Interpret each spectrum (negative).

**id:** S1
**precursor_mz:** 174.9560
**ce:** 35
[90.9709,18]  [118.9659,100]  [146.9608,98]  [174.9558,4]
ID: Reads as calcium adduct ion (CaC3H3O6-). (p = 0.89). Eluted at 2.6 min.

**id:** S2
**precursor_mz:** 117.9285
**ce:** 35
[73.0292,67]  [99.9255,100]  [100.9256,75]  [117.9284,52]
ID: Likely inorganic or metal-containing ion. (p = 0.80). Eluted at 2.6 min.

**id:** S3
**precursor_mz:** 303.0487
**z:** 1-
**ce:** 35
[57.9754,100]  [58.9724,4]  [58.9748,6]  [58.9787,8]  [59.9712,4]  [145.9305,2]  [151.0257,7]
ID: Likely inorganic or metal-containing ion. (p = 0.80). Eluted at 2.4 min.

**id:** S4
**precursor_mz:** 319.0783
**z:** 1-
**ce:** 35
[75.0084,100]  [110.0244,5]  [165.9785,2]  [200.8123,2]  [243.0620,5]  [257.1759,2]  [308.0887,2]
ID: Fragment formulas: 110.0244 C5H4NO2-, 75.0084 C2H3O3-. Best ion formula, uncertain: C11H15N2O9-. (p = 0.89). Eluted at 2.6 min.

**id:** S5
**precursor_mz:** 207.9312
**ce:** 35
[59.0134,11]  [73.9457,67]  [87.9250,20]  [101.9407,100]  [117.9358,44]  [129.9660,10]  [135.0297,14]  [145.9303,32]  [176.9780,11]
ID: Likely inorganic or metal-containing ion. (p = 0.80). Eluted at 2.5 min.

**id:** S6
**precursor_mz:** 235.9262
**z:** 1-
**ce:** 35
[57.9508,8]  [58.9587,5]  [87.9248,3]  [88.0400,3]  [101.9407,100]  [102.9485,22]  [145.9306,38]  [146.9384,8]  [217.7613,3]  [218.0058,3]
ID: Likely inorganic or metal-containing ion. (p = 0.80). Eluted at 2.6 min.

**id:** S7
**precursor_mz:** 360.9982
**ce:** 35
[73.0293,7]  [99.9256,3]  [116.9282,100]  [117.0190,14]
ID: Likely inorganic or metal-containing ion. (p = 0.80). Eluted at 2.6 min.

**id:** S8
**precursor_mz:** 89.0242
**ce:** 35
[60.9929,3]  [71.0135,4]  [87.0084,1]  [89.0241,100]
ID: Precursor loses H2O to 71.0135, C2H4 to 60.9929. Peaks explained: 71.0135 C3H3O2-, 60.9929 CHO3-. [M-H]- of C3H6O3, probably Lactic acid, CC(O)C(=O)O. (p = 0.87). Eluted at 2.6 min.
Ranked candidates for C3H6O3 [M-H]-: Lactic acid, CC(O)C(=O)O 87%; Dihydroxyacetone, O=C(CO)CO 6%; not listed 7%

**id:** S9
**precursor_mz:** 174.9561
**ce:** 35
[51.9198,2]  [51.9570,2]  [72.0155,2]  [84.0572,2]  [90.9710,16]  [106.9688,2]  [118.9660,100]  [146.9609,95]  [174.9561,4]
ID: Reads as calcium adduct ion (CaC3H3O6-). (p = 0.89). Eluted at 2.5 min.

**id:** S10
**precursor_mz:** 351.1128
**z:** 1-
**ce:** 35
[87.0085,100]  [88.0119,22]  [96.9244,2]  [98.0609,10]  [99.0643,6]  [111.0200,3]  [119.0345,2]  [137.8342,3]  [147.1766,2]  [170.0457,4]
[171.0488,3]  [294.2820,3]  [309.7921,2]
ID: C13H20NO10-; most likely C13H21NO10 as [M-H]-. No structure assigned. The selected precursor is its M+1 isotope peak. (p = 0.90). Eluted at 2.5 min.

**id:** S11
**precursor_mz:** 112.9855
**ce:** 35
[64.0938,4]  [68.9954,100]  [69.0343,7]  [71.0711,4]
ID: Precursor loses CO2 to 68.9954. Tentatively Trifluoroacetic acid, O=C(O)C(F)(F)F (C2HF3O2, [M-H]-). (p = 0.61). Eluted at 2.5 min.
Ranked candidates for C2HF3O2 [M-H]-: Trifluoroacetic acid, O=C(O)C(F)(F)F 61%; not listed 39%

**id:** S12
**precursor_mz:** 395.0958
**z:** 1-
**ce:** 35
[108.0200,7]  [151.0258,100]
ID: No confident formula. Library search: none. Eluted at 2.6 min.

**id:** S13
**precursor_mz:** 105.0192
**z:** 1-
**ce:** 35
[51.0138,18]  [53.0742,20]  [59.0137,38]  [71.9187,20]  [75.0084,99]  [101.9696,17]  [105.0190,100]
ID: Precursor loses CH2O to 75.0084, CH2O2 to 59.0137. Best ion formula, uncertain: C3H5O4-. (p = 0.85). Eluted at 2.4 min.

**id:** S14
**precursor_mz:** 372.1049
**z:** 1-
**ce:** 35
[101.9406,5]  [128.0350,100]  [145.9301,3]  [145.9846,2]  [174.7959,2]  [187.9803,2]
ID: Tentative formulas, best first: C14H18N3O9-, score 0.66. If right, neutral C14H19N3O9, [M-H]-. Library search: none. Eluted at 2.5 min.

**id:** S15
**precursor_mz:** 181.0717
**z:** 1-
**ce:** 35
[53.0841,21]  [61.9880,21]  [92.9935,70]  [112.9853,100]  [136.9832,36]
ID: Best ion formula, uncertain: C6H13O6-. Some main peaks are unassigned, so the spectrum may be mixed. Eluted at 2.6 min.

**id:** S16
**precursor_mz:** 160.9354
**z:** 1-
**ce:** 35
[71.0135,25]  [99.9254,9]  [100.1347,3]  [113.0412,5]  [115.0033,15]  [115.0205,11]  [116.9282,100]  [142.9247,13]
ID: Reads as iron adduct ion (FeCH3N3OS-). (p = 0.95). Eluted at 2.5 min.

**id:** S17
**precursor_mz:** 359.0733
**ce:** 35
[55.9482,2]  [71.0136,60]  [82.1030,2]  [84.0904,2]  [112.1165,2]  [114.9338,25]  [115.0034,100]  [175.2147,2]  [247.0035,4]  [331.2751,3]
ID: Peaks explained: 115.0034 C4H3O4-, 71.0136 C3H3O2-. Best ion formula, uncertain: C13H15N2O10-. (p = 0.60). Eluted at 2.5 min.

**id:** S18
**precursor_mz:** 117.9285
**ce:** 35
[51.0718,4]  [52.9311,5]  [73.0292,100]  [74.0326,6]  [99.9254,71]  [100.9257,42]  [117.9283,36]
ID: Likely inorganic or metal-containing ion. This scan alone may not settle the call. (p = 0.78). Eluted at 2.5 min.

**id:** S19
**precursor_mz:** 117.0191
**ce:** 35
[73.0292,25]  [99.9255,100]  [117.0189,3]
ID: Best ion formula, uncertain: C4H5O4-. This scan alone may not settle the call. The spectrum may be mixed. Eluted at 2.6 min.

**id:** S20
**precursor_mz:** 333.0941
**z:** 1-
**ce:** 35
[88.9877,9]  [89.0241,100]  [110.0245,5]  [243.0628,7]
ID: Assigned ions: 110.0245 C5H4NO2-, 89.0241 C3H5O3-, 88.9877 C2HO4-. C12H17N2O9-; most likely C12H18N2O9 as [M-H]-. No structure assigned. (p = 0.82). Eluted at 2.5 min.

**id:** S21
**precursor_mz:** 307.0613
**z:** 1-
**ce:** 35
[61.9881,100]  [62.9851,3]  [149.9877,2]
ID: Likely inorganic or metal-containing ion. This scan alone may not settle the call. (p = 0.78). Eluted at 2.5 min.

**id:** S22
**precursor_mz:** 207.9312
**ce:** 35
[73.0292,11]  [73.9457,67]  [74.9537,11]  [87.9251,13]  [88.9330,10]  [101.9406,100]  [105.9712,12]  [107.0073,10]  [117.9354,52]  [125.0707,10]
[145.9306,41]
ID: Likely inorganic or metal-containing ion. (p = 0.80). Eluted at 2.4 min.

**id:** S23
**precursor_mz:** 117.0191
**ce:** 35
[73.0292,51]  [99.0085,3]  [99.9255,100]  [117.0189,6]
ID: Precursor loses CO2 to 73.0292. [M-H]- of C4H6O4, probably Succinic acid, O=C(O)CCC(=O)O. The spectrum may be mixed. Eluted at 2.5 min.

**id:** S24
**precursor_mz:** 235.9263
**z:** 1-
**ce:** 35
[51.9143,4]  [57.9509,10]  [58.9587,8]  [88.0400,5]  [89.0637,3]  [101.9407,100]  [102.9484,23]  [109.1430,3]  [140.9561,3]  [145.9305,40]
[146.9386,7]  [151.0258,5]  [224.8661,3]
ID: Likely inorganic or metal-containing ion. (p = 0.80). Eluted at 2.5 min.

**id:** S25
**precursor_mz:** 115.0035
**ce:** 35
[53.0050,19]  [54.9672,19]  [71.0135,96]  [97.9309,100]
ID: Precursor loses CO2 to 71.0135. The ion is C4H3O4-. This scan alone may not settle the call. Eluted at 2.5 min.

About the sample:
Species: Homo sapiens
Mass spectrometer: Thermo Fusion Tribrid Orbitrap
Treatment: none (non-IBD control)
Material: colon biopsy
Clinical group: non-IBD control
Sample metadata: chromatography: Reversed phase; ACQUITY UPLC CSH C18 (100 x 1 mm, 1.7 um); sample source: Biopsy; factor: Control
Title: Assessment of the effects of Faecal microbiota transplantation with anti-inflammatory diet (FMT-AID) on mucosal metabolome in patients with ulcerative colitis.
